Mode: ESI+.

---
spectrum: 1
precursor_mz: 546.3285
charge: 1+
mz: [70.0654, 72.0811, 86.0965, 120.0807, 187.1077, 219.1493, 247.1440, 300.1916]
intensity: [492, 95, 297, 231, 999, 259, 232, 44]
Ion C28H44N5O6+, likely [M+H]+ of C28H43N5O6; structure open. Likely class: Polypeptides. tR 3.2 min.
Annotated peaks: m/z 70.0654 C4H8N+ | m/z 72.0811 C4H10N+ | m/z 86.0965 C5H12N+ | m/z 120.0807 C8H10N+ | m/z 187.1077 C8H15N2O3+ | m/z 219.1493 C13H19N2O+ | m/z 247.1440 C14H19N2O2+ | m/z 300.1916 C14H26N3O4+

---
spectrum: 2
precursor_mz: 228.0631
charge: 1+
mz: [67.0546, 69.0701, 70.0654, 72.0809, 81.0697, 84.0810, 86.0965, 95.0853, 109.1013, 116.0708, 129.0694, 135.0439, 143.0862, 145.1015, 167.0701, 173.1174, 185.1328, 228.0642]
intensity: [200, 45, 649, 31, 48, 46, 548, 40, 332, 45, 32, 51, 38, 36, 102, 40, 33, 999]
Fragments with one fitting formula: 116.0708 C5H10NO2+, 86.0965 C5H12N+, 84.0810 C5H10N+, 81.0697 C6H9+, 70.0654 C4H8N+, 69.0701 C5H9+, 67.0546 C5H7+. Commonly read as 86.0965 (leucine or isoleucine immonium), 70.0654 (proline immonium), though other structures fit. tR 3.2 min.

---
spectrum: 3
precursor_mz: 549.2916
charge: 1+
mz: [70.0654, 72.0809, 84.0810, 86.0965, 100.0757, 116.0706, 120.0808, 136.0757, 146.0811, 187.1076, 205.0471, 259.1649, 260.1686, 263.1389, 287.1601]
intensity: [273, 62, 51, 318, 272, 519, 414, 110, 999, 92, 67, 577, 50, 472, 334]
Ion formula probably C27H41N4O8+. tR 3.2 min.
Annotated peaks: m/z 70.0654 C4H8N+ | m/z 72.0809 C4H10N+ | m/z 84.0810 C5H10N+ | m/z 86.0965 C5H12N+ | m/z 100.0757 C5H10NO+ | m/z 116.0706 C5H10NO2+ | m/z 120.0808 C8H10N+ | m/z 136.0757 C8H10NO+ | m/z 146.0811 C6H12NO3+ | m/z 187.1076 C8H15N2O3+ | m/z 259.1649 C12H23N2O4+ | m/z 263.1389 C14H19N2O3+ | m/z 287.1601 C13H23N2O5+

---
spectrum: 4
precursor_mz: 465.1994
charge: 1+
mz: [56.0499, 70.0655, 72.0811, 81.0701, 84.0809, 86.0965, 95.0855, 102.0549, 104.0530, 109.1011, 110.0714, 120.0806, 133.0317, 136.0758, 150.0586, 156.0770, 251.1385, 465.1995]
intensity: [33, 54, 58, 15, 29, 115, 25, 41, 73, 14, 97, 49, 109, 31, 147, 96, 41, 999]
Composition C24H30N2NaO6+; not identified further. This ion alone may not settle the call. tR 3.2 min.

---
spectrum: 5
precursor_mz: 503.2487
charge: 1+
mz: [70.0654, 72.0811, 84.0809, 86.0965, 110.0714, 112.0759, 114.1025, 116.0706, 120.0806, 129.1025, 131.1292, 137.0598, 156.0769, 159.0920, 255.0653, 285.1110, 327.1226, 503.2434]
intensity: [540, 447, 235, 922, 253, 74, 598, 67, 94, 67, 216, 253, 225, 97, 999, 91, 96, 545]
Ranked ion formulas (unconfirmed): C25H35N4O7+ 0.08. Fragments with one fitting formula: 159.0920 C10H11N2+, 156.0769 C6H10N3O2+, 131.1292 C5H15N4+, 129.1025 C6H13N2O+, 120.0806 C8H10N+, 116.0706 C5H10NO2+, 114.1025 C5H12N3+, 112.0759 C6H10NO+, 110.0714 C5H8N3+, 86.0965 C5H12N+, 84.0809 C5H10N+, 72.0811 C4H10N+, 70.0654 C4H8N+. Commonly read as 110.0714 (histidine immonium), 86.0965 (leucine or isoleucine immonium), 84.0809 (lysine or pipecolate immonium), though other structures fit. tR 3.2 min.

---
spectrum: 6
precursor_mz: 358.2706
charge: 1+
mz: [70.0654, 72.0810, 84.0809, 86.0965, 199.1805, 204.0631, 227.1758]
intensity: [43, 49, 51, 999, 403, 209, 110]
Ion C18H36N3O4+, likely [M+H]+ of C18H35N3O4; structure open. tR 3.2 min.
Annotated peaks: m/z 70.0654 C4H8N+ | m/z 72.0810 C4H10N+ | m/z 84.0809 C5H10N+ | m/z 86.0965 C5H12N+ | m/z 199.1805 C11H23N2O+ | m/z 227.1758 C12H23N2O2+
Ranked candidates for C18H35N3O4 [M+H]+: Leu-leu-leu, CC(C)CC(N)C(=O)NC(CC(C)C)C(=O)NC(CC(C)C)C(=O)O (0.15) | Ile-Ile-Ile, CCC(C)C(N)C(=O)NC(C(=O)NC(C(=O)O)C(C)CC)C(C)CC (0.04) | not listed (0.81)

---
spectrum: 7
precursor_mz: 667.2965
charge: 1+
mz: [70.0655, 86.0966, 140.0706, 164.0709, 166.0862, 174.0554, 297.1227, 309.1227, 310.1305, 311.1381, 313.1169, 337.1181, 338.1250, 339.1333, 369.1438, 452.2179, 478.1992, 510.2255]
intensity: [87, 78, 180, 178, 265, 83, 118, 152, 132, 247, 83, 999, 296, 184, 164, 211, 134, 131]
Ion C34H43N4O10+, likely [M+H]+ of C34H42N4O10; structure open. tR 3.2 min.
Annotated peaks: m/z 70.0655 C4H8N+ | m/z 86.0966 C5H12N+ | m/z 140.0706 C7H10NO2+ | m/z 164.0709 C9H10NO2+ | m/z 166.0862 C9H12NO2+ | m/z 174.0554 C10H8NO2+ | m/z 297.1227 C17H17N2O3+ | m/z 309.1227 C18H17N2O3+ | m/z 310.1305 C18H18N2O3+• | m/z 311.1381 C18H19N2O3+ | m/z 337.1181 C19H17N2O4+ | m/z 338.1250 C19H18N2O4+• | m/z 339.1333 C19H19N2O4+ | m/z 369.1438 C20H21N2O5+ | m/z 452.2179 C25H30N3O5+ | m/z 478.1992 C28H30O7+•

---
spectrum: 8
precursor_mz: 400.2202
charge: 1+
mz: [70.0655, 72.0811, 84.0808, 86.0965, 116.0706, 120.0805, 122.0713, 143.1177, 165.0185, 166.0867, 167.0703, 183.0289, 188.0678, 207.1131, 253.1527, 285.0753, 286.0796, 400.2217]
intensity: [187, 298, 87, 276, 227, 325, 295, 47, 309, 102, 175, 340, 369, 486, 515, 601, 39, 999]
Composition C20H31N3NaO4+; not identified further. Likely class: Polypeptides. This ion alone may not settle the call. tR 3.2 min.
Annotated peaks: m/z 70.0655 C4H8N+ | m/z 72.0811 C4H10N+ | m/z 84.0808 C5H10N+ | m/z 86.0965 C5H12N+ | m/z 116.0706 C5H10NO2+ | m/z 120.0805 C8H10N+ | m/z 122.0713 C6H8N3+ | m/z 143.1177 C7H15N2O+ | m/z 165.0185 C8H5O4+ | m/z 166.0867 C9H12NO2+ | m/z 167.0703 C9H11O3+ | m/z 183.0289 C9H6NNaO2+• | m/z 188.0678 C9H11NNaO2+ | m/z 207.1131 C11H15N2O2+ | m/z 253.1527 C11H22N2NaO3+ | m/z 400.2217 C20H31N3NaO4+ (precursor)

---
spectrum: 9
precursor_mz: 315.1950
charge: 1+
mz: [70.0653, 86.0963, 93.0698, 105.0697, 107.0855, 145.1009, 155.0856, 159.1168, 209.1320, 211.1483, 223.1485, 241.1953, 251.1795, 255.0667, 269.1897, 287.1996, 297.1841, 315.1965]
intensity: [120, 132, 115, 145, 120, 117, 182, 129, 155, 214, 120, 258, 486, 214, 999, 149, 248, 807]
Mass differences fit H2O to 297.1841, CH2O2 to 269.1897, CH2O2 + H2O to 251.1795, C2H2O3 to 241.1953. Fragments with one fitting formula: 159.1168 C12H15+, 155.0856 C12H11+, 145.1009 C11H13+, 107.0855 C8H11+, 105.0697 C8H9+, 93.0698 C7H9+, 86.0963 C5H12N+, 70.0653 C4H8N+. tR 3.2 min.

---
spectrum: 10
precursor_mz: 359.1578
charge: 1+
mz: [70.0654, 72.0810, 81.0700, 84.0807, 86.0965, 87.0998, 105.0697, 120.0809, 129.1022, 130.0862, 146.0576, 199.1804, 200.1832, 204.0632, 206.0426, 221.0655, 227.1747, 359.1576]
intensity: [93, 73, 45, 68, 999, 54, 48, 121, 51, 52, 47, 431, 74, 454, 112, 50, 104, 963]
Fragments with one fitting formula: 130.0862 C6H12NO2+, 129.1022 C6H13N2O+, 120.0809 C8H10N+, 86.0965 C5H12N+, 84.0807 C5H10N+, 72.0810 C4H10N+, 70.0654 C4H8N+. Commonly read as 86.0965 (leucine or isoleucine immonium), though other structures fit. tR 3.2 min.

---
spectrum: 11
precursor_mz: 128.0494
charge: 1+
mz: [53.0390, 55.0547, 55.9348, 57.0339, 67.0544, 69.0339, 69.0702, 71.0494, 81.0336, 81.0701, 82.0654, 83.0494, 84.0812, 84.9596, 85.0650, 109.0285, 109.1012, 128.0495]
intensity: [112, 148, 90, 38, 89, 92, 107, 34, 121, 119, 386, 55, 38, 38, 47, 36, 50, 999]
Ion formula probably C9H6N+. This ion alone may not settle the call. tR 3.2 min.

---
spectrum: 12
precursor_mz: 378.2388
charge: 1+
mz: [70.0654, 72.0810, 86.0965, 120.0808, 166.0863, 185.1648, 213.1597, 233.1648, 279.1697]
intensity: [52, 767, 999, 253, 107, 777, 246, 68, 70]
Tentatively Val-Ile-Phe, CCC(C)C(NC(=O)C(N)C(C)C)C(=O)NC(Cc1ccccc1)C(=O)O or a related isomer (C20H31N3O4, [M+H]+). Likely class: Polypeptides. tR 3.2 min.
Annotated peaks: m/z 70.0654 C4H8N+ | m/z 72.0810 C4H10N+ | m/z 86.0965 C5H12N+ | m/z 120.0808 C8H10N+ | m/z 166.0863 C9H12NO2+ | m/z 185.1648 C10H21N2O+ | m/z 213.1597 C11H21N2O2+ | m/z 233.1648 C14H21N2O+ | m/z 279.1697 C15H23N2O3+ loss of C5H9NO
Ranked candidates for C20H31N3O4 [M+H]+: Val-Leu-Phe, CC(C)CC(NC(=O)C(N)C(C)C)C(=O)NC(Cc1ccccc1)C(=O)O (0.19) | Val-Ile-Phe, CCC(C)C(NC(=O)C(N)C(C)C)C(=O)NC(Cc1ccccc1)C(=O)O (0.08) | not listed (0.73)

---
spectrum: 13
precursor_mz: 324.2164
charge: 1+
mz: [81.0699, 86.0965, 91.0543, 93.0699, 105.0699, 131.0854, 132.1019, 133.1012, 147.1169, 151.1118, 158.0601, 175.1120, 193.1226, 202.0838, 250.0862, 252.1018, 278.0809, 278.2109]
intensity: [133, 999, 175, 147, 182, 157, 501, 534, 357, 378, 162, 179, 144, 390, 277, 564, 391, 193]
[M+H]+ of C18H29NO4; probably JA-L-Ile, CCC=CCC1C(=O)CCC1CC(=O)NC(C(=O)O)C(C)CC or a near isomer. Likely class: Carboxylic acids and derivatives. tR 3.2 min.
Annotated peaks: m/z 81.0699 C6H9+ | m/z 86.0965 C5H12N+ | m/z 91.0543 C7H7+ | m/z 93.0699 C7H9+ | m/z 105.0699 C8H9+ | m/z 131.0854 C10H11+ | m/z 132.1019 C6H14NO2+ | m/z 133.1012 C10H13+ | m/z 147.1169 C11H15+ | m/z 151.1118 C10H15O+ | m/z 158.0601 C10H8NO+ | m/z 175.1120 C12H15O+ | m/z 193.1226 C12H17O2+ | m/z 278.2109 C17H28NO2+ loss of CH2O2
Ranked candidates for C18H29NO4 [M+H]+: JA-L-Ile, CCC=CCC1C(=O)CCC1CC(=O)NC(C(=O)O)C(C)CC (0.88) | CCC=CCC1C(=O)CCC1CC(=O)NC(CC(C)C)C(=O)O (0.03) | not listed (0.09)

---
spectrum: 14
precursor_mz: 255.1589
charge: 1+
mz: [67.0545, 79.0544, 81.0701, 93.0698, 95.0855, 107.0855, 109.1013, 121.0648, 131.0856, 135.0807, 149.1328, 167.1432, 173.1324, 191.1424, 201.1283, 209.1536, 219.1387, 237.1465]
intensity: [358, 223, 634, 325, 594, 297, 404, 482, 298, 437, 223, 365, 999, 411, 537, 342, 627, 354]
Mass differences fit 2 H2O to 219.1387, 3 H2O to 201.1283, CH2O2 + H2O to 191.1424, C6H10O4 to 109.1013. Fragments with one fitting formula: 167.1432 C11H19O+, 149.1328 C11H17+, 135.0807 C9H11O+, 121.0648 C8H9O+, 109.1013 C8H13+, 107.0855 C8H11+, 95.0855 C7H11+, 93.0698 C7H9+, 81.0701 C6H9+, 79.0544 C6H7+, 67.0545 C5H7+. tR 3.2 min.

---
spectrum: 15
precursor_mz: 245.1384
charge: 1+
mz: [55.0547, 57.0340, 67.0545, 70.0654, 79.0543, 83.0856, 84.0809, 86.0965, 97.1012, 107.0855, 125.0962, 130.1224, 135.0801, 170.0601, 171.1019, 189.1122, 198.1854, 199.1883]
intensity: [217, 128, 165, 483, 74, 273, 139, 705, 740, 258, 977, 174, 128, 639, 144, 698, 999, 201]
Mass differences fit C6H10O5 to 83.0856. Fragments with one fitting formula: 171.1019 C9H15O3+, 125.0962 C8H13O+, 107.0855 C8H11+, 97.1012 C7H13+, 86.0965 C5H12N+, 84.0809 C5H10N+, 83.0856 C6H11+, 79.0543 C6H7+, 70.0654 C4H8N+, 67.0545 C5H7+, 57.0340 C3H5O+, 55.0547 C4H7+. Commonly read as 86.0965 (leucine or isoleucine immonium), 70.0654 (proline immonium), though other structures fit. tR 3.2 min.

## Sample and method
Species: Homo sapiens
Instrument: Q Exactive
Preparation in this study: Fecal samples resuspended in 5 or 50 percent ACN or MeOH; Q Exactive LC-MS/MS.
Study design: A practice dataset for characterizing human fecal extracts. Feces were resuspended in different solvents (acetonitrile or methanol) at two concentrations (5 and 50), with solvent controls, blank injections, washes and a standard mix.
Extract: 50% methanol
Material: feces
Study: Fecal characterization test dataset
